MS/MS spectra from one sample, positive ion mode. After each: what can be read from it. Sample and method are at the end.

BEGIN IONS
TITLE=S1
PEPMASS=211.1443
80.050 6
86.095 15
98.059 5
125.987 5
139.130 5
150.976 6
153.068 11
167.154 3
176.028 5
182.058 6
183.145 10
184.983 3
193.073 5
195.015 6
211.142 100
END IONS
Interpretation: Losses from the precursor: CO2 to 167.154. Assigned ions: 167.154 C10H19N2+, 98.059 C5H8NO+, 86.095 C5H12N+, 80.050 C5H6N+. Best ion formula, uncertain: C11H19N2O2+. Retention 359 s.

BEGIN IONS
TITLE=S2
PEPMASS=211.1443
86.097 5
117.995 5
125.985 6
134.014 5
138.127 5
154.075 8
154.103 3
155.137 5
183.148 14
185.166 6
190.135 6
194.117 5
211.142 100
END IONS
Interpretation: Losses from the precursor: NH3 to 194.117, CO to 183.148. [M+H]+ of C11H18N2O2; a weak lead is Cyclo(proline-leucine), CC(C)CC1NC(=O)C2CCCN2C1=O or something close to it. Retention 363 s.

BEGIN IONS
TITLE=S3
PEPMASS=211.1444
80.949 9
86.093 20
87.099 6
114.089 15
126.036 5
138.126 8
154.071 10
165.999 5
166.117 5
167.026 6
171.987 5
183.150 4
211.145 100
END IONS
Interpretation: Losses from the precursor: CO to 183.150. Fragments: 183.150 C10H19N2O+, 138.126 C9H16N+. Composition C11H19N2O2+; not identified further. Retention 368 s.

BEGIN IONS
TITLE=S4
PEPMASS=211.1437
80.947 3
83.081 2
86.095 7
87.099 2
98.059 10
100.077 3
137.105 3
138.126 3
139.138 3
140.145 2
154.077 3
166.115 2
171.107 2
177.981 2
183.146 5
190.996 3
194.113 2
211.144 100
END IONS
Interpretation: Peaks explained: 138.126 C9H16N+, 98.059 C5H8NO+, 86.095 C5H12N+. [M+H]+ of C11H18N2O2; a weak lead is Cyclo(proline-leucine), CC(C)CC1NC(=O)C2CCCN2C1=O or something close to it. Retention 370 s.

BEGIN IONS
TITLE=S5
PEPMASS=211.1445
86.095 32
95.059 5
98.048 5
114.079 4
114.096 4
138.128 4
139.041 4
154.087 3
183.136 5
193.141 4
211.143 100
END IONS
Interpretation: Fragment formulas: 138.128 C9H16N+, 86.095 C5H12N+. Likely Cyclo(proline-leucine), CC(C)CC1NC(=O)C2CCCN2C1=O or a close isomer (C11H18N2O2, [M+H]+). Class: Carboxylic acids and derivatives. Retention 373 s.
Possible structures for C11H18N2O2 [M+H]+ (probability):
- 0.77 Cyclo(proline-leucine), CC(C)CC1NC(=O)C2CCCN2C1=O
- 0.23 other

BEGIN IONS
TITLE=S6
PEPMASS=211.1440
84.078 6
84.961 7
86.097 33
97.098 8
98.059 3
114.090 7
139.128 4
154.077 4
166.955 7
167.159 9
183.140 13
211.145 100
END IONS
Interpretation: Peaks explained: 114.090 C6H12NO+, 98.059 C5H8NO+, 86.097 C5H12N+. Ion C11H19N2O2+, likely [M+H]+ of C11H18N2O2; structure open. Retention 375 s.

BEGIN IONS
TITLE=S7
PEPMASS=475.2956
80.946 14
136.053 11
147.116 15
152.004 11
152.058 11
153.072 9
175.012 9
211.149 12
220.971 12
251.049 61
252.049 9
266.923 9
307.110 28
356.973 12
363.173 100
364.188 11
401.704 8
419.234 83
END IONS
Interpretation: Losses from the precursor: C4H8 to 419.234. [M+H]+ of C28H43O4P; best candidate, uncertain: bis(2,4-ditert-butylphenyl) hydrogen phosphate, CC(C)(C)c1ccc(OP(=O)(O)Oc2ccc(C(C)(C)C)cc2C(C)(C)C)c(C(C)(C)C)c1. This scan alone may not settle the call. Retention 392 s.
Possible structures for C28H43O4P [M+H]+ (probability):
- 0.53 bis(2,4-ditert-butylphenyl) hydrogen phosphate, CC(C)(C)c1ccc(OP(=O)(O)Oc2ccc(C(C)(C)C)cc2C(C)(C)C)c(C(C)(C)C)c1
- 0.03 bis(3,5-ditert-butylphenyl) hydrogen phosphate, CC(C)(C)c1cc(OP(=O)(O)Oc2cc(C(C)(C)C)cc(C(C)(C)C)c2)cc(C(C)(C)C)c1
- 0.44 other

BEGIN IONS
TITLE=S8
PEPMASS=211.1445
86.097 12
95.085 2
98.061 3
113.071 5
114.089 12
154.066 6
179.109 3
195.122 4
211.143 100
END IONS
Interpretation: Peaks explained: 113.071 C5H9N2O+, 98.061 C5H8NO+, 86.097 C5H12N+. Ion C11H19N2O2+, likely [M+H]+ of C11H18N2O2; structure open. Retention 437 s.

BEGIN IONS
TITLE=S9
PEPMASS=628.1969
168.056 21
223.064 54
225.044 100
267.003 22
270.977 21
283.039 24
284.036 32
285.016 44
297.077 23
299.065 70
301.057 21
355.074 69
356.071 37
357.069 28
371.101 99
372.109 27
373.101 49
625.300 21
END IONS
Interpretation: Reads as siloxane background ion. This scan alone may not settle the call. Retention 442 s.

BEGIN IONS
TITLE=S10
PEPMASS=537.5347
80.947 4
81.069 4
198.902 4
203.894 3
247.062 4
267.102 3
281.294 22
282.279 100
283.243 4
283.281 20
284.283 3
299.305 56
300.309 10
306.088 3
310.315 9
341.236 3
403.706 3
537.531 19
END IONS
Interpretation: Main product ions: 299.305 C18H39N2O+, 282.279 C18H36NO+, 281.294 C18H37N2+, 81.069 C6H9+. [M+H]+ of C34H68N2O2; a weak lead is N-[2-(hexadecanoylamino)ethyl]hexadecanamide, CCCCCCCCCCCCCCCC(=O)NCCNC(=O)CCCCCCCCCCCCCCC or something close to it. Class: Fatty Acyls. Retention 445 s.
Possible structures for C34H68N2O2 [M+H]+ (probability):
- 0.66 N-[2-(hexadecanoylamino)ethyl]hexadecanamide, CCCCCCCCCCCCCCCC(=O)NCCNC(=O)CCCCCCCCCCCCCCC
- 0.34 other

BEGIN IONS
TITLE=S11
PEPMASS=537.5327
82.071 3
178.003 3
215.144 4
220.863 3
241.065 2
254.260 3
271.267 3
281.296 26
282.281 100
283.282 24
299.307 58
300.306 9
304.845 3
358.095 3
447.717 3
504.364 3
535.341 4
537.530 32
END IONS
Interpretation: Best ion formula, uncertain: C34H69N2O2+. This scan alone may not settle the call. Retention 446 s.
Possible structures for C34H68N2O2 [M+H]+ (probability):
- 0.35 N-[2-(hexadecanoylamino)ethyl]hexadecanamide, CCCCCCCCCCCCCCCC(=O)NCCNC(=O)CCCCCCCCCCCCCCC
- 0.65 other

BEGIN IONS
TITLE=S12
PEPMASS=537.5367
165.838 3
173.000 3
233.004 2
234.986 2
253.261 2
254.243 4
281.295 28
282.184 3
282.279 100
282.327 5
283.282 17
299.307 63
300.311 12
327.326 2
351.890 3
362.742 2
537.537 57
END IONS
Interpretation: Assigned ions: 299.307 C18H39N2O+, 282.279 C18H36NO+, 281.295 C18H37N2+. [M+H]+ of C34H68N2O2; a weak lead is N-[2-(hexadecanoylamino)ethyl]hexadecanamide, CCCCCCCCCCCCCCCC(=O)NCCNC(=O)CCCCCCCCCCCCCCC or something close to it. Class: Fatty Acyls. Retention 447 s.
Possible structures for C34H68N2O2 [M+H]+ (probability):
- 0.66 N-[2-(hexadecanoylamino)ethyl]hexadecanamide, CCCCCCCCCCCCCCCC(=O)NCCNC(=O)CCCCCCCCCCCCCCC
- 0.34 other

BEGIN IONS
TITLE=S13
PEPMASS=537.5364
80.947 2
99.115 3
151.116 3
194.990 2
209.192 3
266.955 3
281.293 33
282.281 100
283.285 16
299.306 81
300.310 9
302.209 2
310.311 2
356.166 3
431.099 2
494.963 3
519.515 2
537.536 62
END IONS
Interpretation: Composition C34H69N2O2+; not identified further. This scan alone may not settle the call. Retention 447 s.

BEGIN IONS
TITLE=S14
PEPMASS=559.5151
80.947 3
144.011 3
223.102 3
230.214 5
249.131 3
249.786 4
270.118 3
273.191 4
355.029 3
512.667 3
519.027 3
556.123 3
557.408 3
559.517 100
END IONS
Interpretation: Composition C34H68N2NaO2+; not identified further. Another ion of the same compound would help confirm this. Retention 451 s.

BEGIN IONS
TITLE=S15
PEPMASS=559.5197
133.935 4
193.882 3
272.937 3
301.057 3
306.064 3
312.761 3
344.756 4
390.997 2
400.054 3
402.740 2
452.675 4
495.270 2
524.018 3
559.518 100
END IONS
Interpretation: Composition C34H68N2NaO2+; not identified further. Another ion of the same compound would help confirm this. Retention 453 s.

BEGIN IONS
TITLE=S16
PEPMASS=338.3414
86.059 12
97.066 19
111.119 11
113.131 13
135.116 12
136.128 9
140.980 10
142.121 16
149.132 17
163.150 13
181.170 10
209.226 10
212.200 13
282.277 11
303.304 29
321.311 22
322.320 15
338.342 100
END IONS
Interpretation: Losses from the precursor: H2O + NH3 to 303.304, C4H8 to 282.277. Composition C22H44NO+; not identified further. This scan alone may not settle the call. Retention 465 s.

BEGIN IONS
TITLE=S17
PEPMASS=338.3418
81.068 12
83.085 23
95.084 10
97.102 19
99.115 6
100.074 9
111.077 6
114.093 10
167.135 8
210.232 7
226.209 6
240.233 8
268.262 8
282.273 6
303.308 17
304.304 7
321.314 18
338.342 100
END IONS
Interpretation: Losses from the precursor: NH3 to 321.314. Fragment formulas: 321.314 C22H41O+, 97.102 C7H13+, 83.085 C6H11+. Tentatively the lipid FA 22:1 amide (C22H43NO, [M+H]+). Retention 466 s.

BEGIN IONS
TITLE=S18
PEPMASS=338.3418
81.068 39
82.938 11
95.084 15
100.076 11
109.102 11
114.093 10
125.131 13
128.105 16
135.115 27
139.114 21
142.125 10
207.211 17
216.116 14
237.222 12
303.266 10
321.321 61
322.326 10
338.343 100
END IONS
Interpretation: Peaks explained: 207.211 C15H27+, 125.131 C9H17+, 100.076 C5H10NO+, 95.084 C7H11+. Best ion formula, uncertain: C22H44NO+. Much of the strong signal is not assigned to this ion. Retention 467 s.

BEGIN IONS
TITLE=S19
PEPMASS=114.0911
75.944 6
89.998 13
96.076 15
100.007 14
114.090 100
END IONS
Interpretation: Composition C6H12NO+; not identified further. Retention 499 s.

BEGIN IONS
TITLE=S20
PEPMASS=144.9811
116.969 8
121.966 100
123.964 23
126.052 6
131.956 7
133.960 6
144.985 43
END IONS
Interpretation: Reads as inorganic or metal-containing ion. Retention 501 s.

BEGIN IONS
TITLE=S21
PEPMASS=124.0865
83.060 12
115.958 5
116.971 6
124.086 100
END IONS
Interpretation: Best ion formula, uncertain: C6H10N3+. This scan alone may not settle the call. Retention 501 s.

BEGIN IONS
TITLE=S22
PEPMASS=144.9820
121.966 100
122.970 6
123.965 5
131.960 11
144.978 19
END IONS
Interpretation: Reads as inorganic or metal-containing ion. Retention 503 s.

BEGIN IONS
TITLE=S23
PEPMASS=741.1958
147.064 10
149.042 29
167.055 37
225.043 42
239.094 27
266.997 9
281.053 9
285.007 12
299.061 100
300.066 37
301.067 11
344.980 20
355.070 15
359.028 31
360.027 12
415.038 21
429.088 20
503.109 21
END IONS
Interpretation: Reads as siloxane background ion. This scan alone may not settle the call. Retention 505 s.

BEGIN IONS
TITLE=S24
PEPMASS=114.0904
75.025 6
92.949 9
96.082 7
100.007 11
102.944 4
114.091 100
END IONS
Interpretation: Best ion formula, uncertain: C6H12NO+. This scan alone may not settle the call. Retention 522 s.

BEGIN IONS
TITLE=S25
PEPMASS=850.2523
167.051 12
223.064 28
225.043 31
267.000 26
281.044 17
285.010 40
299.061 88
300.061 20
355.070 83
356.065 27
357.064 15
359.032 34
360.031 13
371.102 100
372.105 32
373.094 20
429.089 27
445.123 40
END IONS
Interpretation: Reads as siloxane background ion. Retention 532 s.

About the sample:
Study organism: Homo sapiens
MS platform: maXis
Medium: reinforced clostridial medium
Material: culture supernatant
Extract: SPE, 100% methanol elution
Strain: Bifidobacterium breve HPH0326
Method: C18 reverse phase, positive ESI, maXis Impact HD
Setting: anaerobic
Study: HMP cultures full set
Accession: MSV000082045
